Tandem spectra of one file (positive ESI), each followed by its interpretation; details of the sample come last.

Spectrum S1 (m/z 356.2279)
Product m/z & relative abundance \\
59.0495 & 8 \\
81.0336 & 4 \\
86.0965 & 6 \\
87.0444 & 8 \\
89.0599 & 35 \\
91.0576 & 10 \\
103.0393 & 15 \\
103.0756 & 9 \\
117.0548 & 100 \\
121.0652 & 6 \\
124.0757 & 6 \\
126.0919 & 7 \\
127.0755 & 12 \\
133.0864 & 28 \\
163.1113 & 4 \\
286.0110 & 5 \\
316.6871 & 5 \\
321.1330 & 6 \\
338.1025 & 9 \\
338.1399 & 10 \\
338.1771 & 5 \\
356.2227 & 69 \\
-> Formula candidates: C15H34NO8+ (73% of fragment height). Under C15H34NO8+: main product ions: 163.1113 C11H15O+, 133.0864 C6H13O3+, 127.0755 C7H11O2+, 121.0652 C8H9O+, 117.0548 C5H9O3+, 103.0756 C5H11O2+, 103.0393 C4H7O3+, 89.0599 C4H9O2+, 87.0444 C4H7O2+, 81.0336 C5H5O+, 59.0495 C3H7O+. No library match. Observed at 13.5 min.

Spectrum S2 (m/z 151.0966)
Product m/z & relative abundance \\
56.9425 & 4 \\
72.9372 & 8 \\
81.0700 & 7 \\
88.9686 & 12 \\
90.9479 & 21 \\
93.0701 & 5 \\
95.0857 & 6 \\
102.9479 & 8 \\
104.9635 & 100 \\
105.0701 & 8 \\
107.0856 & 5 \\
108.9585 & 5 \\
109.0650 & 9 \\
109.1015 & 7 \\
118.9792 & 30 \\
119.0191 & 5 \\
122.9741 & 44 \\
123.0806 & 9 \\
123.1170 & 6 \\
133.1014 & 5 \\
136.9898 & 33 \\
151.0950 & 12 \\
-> Likely formula C6H14O4 ([M+H]+, ion C6H15O4+). Much of the strong signal is not assigned to this ion. Observed at 13.5 min.

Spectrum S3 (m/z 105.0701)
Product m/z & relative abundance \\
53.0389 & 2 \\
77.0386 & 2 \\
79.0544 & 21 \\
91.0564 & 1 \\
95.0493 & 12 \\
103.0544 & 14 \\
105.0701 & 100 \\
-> Ion formula C8H9+; adduct and structure open. Observed at 13.5 min.

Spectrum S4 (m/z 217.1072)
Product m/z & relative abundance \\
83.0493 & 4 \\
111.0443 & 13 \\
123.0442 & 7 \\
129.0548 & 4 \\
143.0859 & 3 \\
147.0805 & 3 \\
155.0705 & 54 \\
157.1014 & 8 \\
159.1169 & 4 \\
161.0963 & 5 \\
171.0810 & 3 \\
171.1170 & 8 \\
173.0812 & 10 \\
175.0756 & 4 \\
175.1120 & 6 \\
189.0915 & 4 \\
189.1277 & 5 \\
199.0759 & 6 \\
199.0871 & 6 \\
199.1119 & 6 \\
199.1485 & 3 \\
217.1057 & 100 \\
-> Formula candidates: C10H17O5+ (40% of fragment height). The first would be C10H16O5 as [M+H]+. Under C10H17O5+: fragments: 173.0812 C8H13O4+, 155.0705 C8H11O3+, 129.0548 C6H9O3+, 123.0442 C7H7O2+, 111.0443 C6H7O2+, 83.0493 C5H7O+. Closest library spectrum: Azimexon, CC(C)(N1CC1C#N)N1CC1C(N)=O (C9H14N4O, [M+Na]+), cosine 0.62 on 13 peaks; too weak to name it. Observed at 13.5 min.

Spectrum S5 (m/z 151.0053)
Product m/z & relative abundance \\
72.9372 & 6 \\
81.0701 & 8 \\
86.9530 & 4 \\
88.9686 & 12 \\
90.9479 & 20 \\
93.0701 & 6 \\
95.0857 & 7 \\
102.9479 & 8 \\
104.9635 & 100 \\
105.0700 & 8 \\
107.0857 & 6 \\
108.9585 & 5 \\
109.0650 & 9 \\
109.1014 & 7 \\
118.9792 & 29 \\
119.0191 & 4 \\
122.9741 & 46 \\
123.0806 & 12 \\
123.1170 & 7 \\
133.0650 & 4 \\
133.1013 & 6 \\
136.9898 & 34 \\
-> Likely inorganic or metal-containing ion. Observed at 13.5 min.

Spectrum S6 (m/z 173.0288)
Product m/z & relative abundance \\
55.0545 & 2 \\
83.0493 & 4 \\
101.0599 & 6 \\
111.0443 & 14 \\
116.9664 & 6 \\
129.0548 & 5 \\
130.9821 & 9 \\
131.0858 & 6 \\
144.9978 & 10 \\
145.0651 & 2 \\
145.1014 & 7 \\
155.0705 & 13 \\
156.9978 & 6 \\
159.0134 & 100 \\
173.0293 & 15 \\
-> Low-mass fragments fit 111.0443 C6H7O2+, 101.0599 C5H9O2+. No confident formula. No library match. Observed at 13.6 min.

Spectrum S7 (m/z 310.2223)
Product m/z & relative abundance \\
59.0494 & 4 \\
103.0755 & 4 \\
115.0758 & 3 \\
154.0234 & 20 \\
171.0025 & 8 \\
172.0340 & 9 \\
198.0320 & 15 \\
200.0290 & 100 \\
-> Likely formula C14H28O6 ([M+NH4]+, ion C14H32NO6+). Much of the strong signal is not assigned to this ion. Observed at 13.6 min.

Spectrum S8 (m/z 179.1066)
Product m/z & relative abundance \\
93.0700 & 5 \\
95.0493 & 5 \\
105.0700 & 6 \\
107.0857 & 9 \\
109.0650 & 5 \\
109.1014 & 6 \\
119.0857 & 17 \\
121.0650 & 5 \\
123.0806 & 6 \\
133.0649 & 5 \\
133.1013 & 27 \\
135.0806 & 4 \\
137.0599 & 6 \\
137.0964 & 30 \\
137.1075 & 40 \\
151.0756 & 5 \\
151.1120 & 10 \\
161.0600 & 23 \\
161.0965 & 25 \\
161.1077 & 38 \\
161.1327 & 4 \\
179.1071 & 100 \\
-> Ion formula C11H15O2+; adduct and structure open. Observed at 13.6 min.
Fragment ions: 93.0700: C7H9+ (C4H6O2 lost); 95.0493: C6H7O+ (C5H8O lost); 105.0700: C8H9+ (C3H6O2 lost); 107.0857: C8H11+ (C3H4O2 lost); 109.0650: C7H9O+ (C4H6O lost); 109.1014: C8H13+ (C3H2O2 lost); 119.0857: C9H11+ (C2H4O2 lost); 121.0650: C8H9O+ (C3H6O lost); 123.0806: C8H11O+ (C3H4O lost); 133.0649: C9H9O+ (C2H6O lost); 133.1013: C10H13+ (CH2O2 lost); 135.0806: C9H11O+ (C2H4O lost); 137.0599: C8H9O2+ (C3H6 lost); 137.0964: C9H13O+ (C2H2O lost); 151.0756: C9H11O2+ (C2H4 lost); 151.1120: C10H15O+ (CO lost); 161.0965: C11H13O+ (H2O lost); 179.1071: C11H15O2+ precursor
Candidates for C11H16O3 [M+H-H2O]+, with the chance of each: Loliolide, CC1(C)CC(O)CC2(C)OC(=O)C=C12: 0.12; something else: 0.88

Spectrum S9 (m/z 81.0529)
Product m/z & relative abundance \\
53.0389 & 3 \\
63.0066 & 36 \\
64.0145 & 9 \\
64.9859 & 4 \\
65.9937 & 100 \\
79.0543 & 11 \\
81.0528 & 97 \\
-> Ion formula probably C5H6N+. The selected precursor is its M+1 isotope peak. Observed at 13.6 min.

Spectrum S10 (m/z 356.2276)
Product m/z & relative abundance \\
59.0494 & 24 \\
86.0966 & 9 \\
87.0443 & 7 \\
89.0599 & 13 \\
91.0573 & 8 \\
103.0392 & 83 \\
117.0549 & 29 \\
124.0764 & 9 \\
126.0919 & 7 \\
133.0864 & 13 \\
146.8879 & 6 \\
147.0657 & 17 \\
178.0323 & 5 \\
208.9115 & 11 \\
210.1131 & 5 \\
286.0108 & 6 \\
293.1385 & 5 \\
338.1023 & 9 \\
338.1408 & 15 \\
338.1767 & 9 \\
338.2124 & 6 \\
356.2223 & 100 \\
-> Low-mass fragments fit 133.0864 C6H13O3+, 126.0919 C7H12NO+, 124.0764 C7H10NO+, 117.0549 C5H9O3+, 103.0392 C4H7O3+, 89.0599 C4H9O2+, 87.0443 C4H7O2+, 86.0966 C5H12N+, 59.0494 C3H7O+. Formula candidates: C15H34NO8+ (60% of fragment height). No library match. Observed at 13.6 min.

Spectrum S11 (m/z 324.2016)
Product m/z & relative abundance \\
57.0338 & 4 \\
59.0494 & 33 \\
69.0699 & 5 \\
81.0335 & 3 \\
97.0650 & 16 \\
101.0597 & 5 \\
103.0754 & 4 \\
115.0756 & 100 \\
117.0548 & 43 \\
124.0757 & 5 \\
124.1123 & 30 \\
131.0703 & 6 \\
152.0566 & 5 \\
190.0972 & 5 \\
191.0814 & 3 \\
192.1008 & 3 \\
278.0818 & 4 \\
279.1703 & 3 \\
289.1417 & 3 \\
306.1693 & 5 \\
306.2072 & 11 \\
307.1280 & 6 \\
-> Ion formula probably C14H30NO7+. A better scan would help confirm this. Observed at 13.7 min.
Fragment ions: 57.0338: C3H5O+; 59.0494: C3H7O+; 69.0699: C5H9+; 97.0650: C6H9O+; 101.0597: C5H9O2+; 103.0754: C5H11O2+; 115.0756: C6H11O2+; 117.0548: C5H9O3+; 131.0703: C6H11O3+; 152.0566: C4H10NO5+

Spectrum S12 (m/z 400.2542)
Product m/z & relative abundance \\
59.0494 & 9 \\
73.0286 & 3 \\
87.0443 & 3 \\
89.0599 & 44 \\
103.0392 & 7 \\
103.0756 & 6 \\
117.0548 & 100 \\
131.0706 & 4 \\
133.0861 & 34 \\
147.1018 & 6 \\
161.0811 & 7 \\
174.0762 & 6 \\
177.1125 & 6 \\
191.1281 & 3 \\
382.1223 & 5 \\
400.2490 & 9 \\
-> Likely formula C17H34O9 ([M+NH4]+, ion C17H38NO9+). Likely class: Carboxylic acids and derivatives. Observed at 13.7 min.
Fragment ions: 59.0494: C3H7O+; 89.0599: C4H9O2+; 103.0392: C4H7O3+; 103.0756: C5H11O2+; 117.0548: C5H9O3+; 131.0706: C6H11O3+; 133.0861: C6H13O3+; 147.1018: C7H15O3+; 161.0811: C7H13O4+; 174.0762: C7H12NO4+; 177.1125: C8H17O4+
Candidates for C17H34O9 [M+NH4]+, with the chance of each: CCOCCOCCOCCOCCOCCOCCOCC(=O)OC: 0.50; CCOC(=O)CCOCCOCCOCCOCCOCCOCCO: 0.14; something else: 0.36

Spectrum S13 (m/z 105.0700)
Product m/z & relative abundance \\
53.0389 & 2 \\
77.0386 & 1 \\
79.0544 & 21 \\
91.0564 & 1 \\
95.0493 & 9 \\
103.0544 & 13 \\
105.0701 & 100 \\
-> Ion formula C8H9+; adduct and structure open. Observed at 13.7 min.

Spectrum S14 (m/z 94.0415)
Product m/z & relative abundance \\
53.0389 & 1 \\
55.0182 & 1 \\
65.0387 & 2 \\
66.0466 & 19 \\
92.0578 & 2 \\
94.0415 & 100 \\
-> Precursor loses CO to 66.0466. Low-mass fragments fit 65.0387 C5H5+, 53.0389 C4H5+. No confident formula. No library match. Observed at 13.7 min.

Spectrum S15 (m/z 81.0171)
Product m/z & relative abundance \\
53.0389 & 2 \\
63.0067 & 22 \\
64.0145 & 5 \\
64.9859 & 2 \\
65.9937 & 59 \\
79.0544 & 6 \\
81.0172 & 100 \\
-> Precursor loses H2O to 63.0067. No confident formula. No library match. Observed at 13.8 min.

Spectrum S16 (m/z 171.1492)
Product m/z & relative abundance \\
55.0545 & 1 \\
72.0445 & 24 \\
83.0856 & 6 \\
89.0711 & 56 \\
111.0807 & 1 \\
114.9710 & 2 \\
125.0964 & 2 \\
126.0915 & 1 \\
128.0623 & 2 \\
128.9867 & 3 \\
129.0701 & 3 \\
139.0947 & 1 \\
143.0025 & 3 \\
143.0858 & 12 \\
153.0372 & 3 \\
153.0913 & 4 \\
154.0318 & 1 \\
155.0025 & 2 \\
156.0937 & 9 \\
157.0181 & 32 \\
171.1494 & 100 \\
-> [M+H]+ of C9H18N2O; a weak lead is 3-Cyclohexyl-1,1-dimethylurea, CN(C)C(=O)NC1CCCCC1 or something close to it. Observed at 13.8 min.
Fragment ions: 72.0445: C3H6NO+ (C6H13N lost); 83.0856: C6H11+ (C3H8N2O lost); 89.0711: C3H9N2O+ (C6H10 lost); 171.1494: C9H19N2O+ precursor
Candidates for C9H18N2O [M+H]+, with the chance of each: 3-Cyclohexyl-1,1-dimethylurea, CN(C)C(=O)NC1CCCCC1: 0.28; something else: 0.72

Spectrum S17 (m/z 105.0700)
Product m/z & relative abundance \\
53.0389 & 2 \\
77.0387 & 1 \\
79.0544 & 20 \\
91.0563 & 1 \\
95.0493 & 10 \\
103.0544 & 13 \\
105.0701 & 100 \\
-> Ion formula C8H9+; adduct and structure open. Observed at 13.9 min.

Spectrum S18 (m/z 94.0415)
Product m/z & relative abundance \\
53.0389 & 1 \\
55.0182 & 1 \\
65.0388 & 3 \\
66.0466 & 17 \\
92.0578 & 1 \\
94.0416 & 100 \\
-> Precursor loses CO to 66.0466. Low-mass fragments fit 65.0388 C5H5+, 53.0389 C4H5+. No confident formula. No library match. Observed at 13.9 min.

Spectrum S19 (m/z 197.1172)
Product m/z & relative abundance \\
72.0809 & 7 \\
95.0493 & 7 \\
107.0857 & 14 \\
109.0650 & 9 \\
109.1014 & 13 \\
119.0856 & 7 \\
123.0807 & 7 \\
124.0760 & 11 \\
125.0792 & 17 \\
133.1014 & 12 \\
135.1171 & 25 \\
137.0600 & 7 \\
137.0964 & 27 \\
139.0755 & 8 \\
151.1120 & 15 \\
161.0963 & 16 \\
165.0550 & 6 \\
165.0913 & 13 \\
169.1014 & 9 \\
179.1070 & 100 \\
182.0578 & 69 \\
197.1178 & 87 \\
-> Tentatively Loliolide, CC1(C)CC(O)CC2(C)OC(=O)C=C12 (C11H16O3, [M+H]+). Likely class: Benzofurans. Observed at 13.9 min.
Fragment ions: 95.0493: C6H7O+; 107.0857: C8H11+ (C3H6O3 lost); 109.0650: C7H9O+ (C4H8O2 lost); 109.1014: C8H13+ (C3H4O3 lost); 119.0856: C9H11+ (C2H6O3 lost); 123.0807: C8H11O+ (C3H6O2 lost); 133.1014: C10H13+ (CH2O2 + H2O lost); 135.1171: C10H15+ (CH2O3 lost); 137.0600: C8H9O2+ (C3H8O lost); 137.0964: C9H13O+ (C2H4O2 lost); 139.0755: C8H11O2+ (C3H6O lost); 151.1120: C10H15O+ (CH2O2 lost); 161.0963: C11H13O+ (2 H2O lost); 165.0913: C10H13O2+ (CH4O lost); 179.1070: C11H15O2+ (H2O lost); 197.1178: C11H17O3+ precursor
Candidates for C11H16O3 [M+H]+, with the chance of each: Loliolide, CC1(C)CC(O)CC2(C)OC(=O)C=C12: 0.66; something else: 0.34

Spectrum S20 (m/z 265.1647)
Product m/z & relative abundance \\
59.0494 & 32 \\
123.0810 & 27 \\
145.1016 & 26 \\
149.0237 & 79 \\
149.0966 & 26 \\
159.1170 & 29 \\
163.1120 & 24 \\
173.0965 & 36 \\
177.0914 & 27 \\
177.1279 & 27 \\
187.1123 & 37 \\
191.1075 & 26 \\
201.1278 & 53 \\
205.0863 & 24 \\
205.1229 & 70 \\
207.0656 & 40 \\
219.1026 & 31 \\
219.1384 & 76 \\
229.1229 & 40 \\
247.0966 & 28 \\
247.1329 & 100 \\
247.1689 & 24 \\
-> Ion formula probably C12H25O6+. The call may need more than this one scan. Observed at 13.9 min.

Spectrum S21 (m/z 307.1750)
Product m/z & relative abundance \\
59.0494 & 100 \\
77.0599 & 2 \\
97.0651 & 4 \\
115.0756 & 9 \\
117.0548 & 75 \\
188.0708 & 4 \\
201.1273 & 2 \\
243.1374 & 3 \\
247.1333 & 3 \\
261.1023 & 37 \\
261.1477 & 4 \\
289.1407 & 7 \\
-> Ion formula probably C14H27O7+. Possibly formed in the source. Observed at 13.9 min.
Fragment ions: 59.0494: C3H7O+; 115.0756: C6H11O2+; 117.0548: C5H9O3+

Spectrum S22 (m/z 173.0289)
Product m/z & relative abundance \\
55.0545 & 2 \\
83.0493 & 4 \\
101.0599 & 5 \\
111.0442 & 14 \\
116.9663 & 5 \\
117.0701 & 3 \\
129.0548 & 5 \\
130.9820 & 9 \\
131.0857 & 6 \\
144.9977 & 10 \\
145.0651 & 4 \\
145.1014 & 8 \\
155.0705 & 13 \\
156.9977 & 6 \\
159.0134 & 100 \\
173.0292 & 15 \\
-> No confident formula. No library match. Observed at 13.9 min.

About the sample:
Acquired on: Q Exactive HF
Method: LC-HRMS Q Exactive HF, positive mode
Extract: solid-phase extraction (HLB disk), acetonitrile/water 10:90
Setting: river, Luxembourg monitoring
Material: river surface water
Title: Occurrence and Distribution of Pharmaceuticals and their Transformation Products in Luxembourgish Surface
